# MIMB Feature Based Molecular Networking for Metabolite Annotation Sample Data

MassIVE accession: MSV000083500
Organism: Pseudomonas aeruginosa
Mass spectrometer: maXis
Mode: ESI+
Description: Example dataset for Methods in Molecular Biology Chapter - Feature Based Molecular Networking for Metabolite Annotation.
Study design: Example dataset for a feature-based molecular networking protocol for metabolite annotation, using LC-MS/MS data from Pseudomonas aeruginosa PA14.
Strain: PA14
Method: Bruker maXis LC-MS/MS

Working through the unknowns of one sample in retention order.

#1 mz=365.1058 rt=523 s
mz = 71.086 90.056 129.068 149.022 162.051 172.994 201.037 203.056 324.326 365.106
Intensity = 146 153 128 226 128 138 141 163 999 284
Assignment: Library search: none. No confident formula. By mass alone: 71.086 C5H11+.

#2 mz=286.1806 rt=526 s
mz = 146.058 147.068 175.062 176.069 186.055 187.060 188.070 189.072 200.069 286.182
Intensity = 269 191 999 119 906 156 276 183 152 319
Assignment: C18H24NO2+; most likely C18H23NO2 as [M+H]+. No structure assigned. This scan alone may not settle the call. Estimated probability 0.79.
Chance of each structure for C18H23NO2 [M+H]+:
  1-hydroxy-2-(non-1-en-1-yl)quinolin-4-one, CCCCCCCC=Cc1cc(=O)c2ccccc2n1O, p=0.18
  CCCCCCCC=Cc1[nH]c2ccccc2c(=O)c1O (in silico), p=0.07
  none of these, p=0.75

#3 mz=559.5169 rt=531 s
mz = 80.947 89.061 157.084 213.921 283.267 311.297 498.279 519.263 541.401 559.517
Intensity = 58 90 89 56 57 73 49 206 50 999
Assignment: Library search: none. No confident formula.

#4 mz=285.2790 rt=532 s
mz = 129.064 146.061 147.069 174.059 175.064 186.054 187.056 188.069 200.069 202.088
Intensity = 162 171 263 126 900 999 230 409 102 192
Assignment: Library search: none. No confident formula.

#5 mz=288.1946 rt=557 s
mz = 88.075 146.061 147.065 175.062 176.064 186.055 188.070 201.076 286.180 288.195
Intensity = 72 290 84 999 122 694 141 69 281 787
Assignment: Best ion formula, uncertain: C18H26NO2+. This scan alone may not settle the call.

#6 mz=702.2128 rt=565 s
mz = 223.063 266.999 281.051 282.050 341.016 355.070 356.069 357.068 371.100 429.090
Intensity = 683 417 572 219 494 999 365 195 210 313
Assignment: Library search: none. No confident formula.

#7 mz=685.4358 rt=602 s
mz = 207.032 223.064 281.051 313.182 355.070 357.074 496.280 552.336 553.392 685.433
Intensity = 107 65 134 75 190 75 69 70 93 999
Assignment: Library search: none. No confident formula. Neutral losses: C5H8O4 to 553.392.

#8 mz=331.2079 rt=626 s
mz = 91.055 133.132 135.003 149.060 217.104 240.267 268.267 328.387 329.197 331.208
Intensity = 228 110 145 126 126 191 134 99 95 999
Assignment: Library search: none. No confident formula. By mass alone: 91.055 C7H7+. Commonly read as 91.055 (benzyl or tropylium), though other structures fit.

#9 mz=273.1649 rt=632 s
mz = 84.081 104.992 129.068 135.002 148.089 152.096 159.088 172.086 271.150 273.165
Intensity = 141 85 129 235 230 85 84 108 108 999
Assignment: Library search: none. No confident formula. By mass alone: 84.081 C5H10N+. Commonly read as 84.081 (lysine or pipecolate immonium), though other structures fit.

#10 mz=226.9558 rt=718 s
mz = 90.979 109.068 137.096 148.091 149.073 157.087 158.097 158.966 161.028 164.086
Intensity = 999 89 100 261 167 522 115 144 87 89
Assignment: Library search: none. No confident formula.

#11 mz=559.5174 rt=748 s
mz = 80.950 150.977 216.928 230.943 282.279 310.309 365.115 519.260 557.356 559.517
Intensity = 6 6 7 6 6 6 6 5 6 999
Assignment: The ion is C34H68N2NaO2+. This ion alone may not settle the call.

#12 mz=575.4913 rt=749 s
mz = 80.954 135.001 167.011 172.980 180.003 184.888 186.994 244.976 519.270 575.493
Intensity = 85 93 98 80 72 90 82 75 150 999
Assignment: The ion is C34H68KN2O2+. This ion alone may not settle the call.

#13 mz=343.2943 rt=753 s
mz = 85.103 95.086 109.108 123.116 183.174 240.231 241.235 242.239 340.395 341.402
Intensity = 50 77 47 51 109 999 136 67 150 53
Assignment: The ion is C19H39N2O3+. Likely class: Carboxylic acids and derivatives. This scan alone may not settle the call. Estimated probability 0.97.

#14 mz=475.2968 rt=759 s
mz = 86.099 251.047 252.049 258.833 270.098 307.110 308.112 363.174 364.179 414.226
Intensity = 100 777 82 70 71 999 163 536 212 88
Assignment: Best ion formula, uncertain: C28H44O4P+. This scan alone may not settle the call. Estimated probability 0.87.
Chance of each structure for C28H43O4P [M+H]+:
  CC(C)(C)CC(C)(C)c1ccc(OP(=O)(O)Oc2ccc(C(C)(C)CC(C)(C)C)cc2)cc1, p=0.22
  bis(4-tert-butylphenyl) 2-ethylhexyl phosphate, CCCCC(CC)COP(=O)(Oc1ccc(C(C)(C)C)cc1)Oc1ccc(C(C)(C)C)cc1, p=0.11
  bis(4-octylphenyl) hydrogen phosphate, CCCCCCCCc1ccc(OP(=O)(O)Oc2ccc(CCCCCCCC)cc2)cc1, p=0.10
  bis[4-(2-methylheptan-2-yl)phenyl] hydrogen phosphate, CCCCCC(C)(C)c1ccc(OP(=O)(O)Oc2ccc(C(C)(C)CCCCC)cc2)cc1, p=0.03
  none of these, p=0.54

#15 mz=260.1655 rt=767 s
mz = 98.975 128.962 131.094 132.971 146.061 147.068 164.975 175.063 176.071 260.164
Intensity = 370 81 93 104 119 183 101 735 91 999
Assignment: Best ion formula, uncertain: C16H22NO2+. Estimated probability 0.59.
Chance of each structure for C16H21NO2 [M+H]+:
  2-heptyl-3-hydroxy-4(1H)-Quinolone, CCCCCCCc1nc2ccccc2c(O)c1O, p=0.43
  none of these, p=0.57

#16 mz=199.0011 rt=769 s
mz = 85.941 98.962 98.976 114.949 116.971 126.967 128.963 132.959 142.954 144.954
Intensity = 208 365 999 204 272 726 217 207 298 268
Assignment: Likely inorganic or metal-containing ion. Estimated probability 0.80.

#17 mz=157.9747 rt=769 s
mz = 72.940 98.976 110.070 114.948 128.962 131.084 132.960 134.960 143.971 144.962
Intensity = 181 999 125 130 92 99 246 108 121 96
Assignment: Likely inorganic or metal-containing ion. Estimated probability 0.65.

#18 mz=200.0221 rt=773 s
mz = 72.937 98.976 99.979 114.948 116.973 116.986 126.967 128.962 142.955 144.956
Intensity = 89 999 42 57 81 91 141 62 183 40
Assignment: Likely inorganic or metal-containing ion. Estimated probability 0.80.

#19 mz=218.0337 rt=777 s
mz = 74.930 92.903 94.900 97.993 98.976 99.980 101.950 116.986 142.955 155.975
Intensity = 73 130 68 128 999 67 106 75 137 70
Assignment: Likely inorganic or metal-containing ion. Estimated probability 0.65.

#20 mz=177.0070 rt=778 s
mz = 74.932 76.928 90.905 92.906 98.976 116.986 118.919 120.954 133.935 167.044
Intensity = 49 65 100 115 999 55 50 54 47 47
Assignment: Likely inorganic or metal-containing ion. Estimated probability 0.65.

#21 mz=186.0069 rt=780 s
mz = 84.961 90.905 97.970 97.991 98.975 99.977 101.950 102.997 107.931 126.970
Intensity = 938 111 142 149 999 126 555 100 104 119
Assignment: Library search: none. No confident formula.

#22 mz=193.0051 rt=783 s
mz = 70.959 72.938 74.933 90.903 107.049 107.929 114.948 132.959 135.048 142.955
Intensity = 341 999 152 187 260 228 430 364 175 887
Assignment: Likely inorganic or metal-containing ion. Estimated probability 0.65.

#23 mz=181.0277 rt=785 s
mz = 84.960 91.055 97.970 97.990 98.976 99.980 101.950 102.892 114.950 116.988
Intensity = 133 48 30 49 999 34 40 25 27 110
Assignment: Likely inorganic or metal-containing ion. Estimated probability 0.65.

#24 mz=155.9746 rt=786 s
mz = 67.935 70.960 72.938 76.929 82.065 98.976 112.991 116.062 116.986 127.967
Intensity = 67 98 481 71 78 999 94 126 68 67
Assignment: Likely inorganic or metal-containing ion. Estimated probability 0.65.

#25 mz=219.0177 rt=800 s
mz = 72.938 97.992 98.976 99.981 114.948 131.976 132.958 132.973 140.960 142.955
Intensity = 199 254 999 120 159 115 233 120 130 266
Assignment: Likely inorganic or metal-containing ion. Estimated probability 0.65.

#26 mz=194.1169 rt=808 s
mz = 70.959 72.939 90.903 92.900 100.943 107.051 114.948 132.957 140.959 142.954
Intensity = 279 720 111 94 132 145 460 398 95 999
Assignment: Likely inorganic or metal-containing ion. Estimated probability 0.80.

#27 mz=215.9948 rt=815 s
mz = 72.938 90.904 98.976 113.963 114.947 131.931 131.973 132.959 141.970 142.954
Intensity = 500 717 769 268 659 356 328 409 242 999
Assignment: Likely inorganic or metal-containing ion. Estimated probability 0.80.

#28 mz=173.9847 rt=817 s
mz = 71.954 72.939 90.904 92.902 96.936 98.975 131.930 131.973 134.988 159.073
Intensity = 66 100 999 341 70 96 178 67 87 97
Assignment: Likely inorganic or metal-containing ion. Estimated probability 0.80.

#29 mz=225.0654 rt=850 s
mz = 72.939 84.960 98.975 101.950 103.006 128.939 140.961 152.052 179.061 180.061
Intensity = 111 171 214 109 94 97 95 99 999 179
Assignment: [M+H]+ of C13H8N2O2; best candidate, uncertain: phenazine-1-carboxylic acid, O=C(O)c1cccc2nc3ccccc3nc12. Likely class: Diazanaphthalenes. Estimated probability 0.58.
Chance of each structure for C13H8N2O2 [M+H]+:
  phenazine-1-carboxylic acid, O=C(O)c1cccc2nc3ccccc3nc12, p=0.58
  phenazine-2-carboxylic acid, O=C(O)c1ccc2nc3ccccc3nc2c1, p=0.03
  none of these, p=0.39
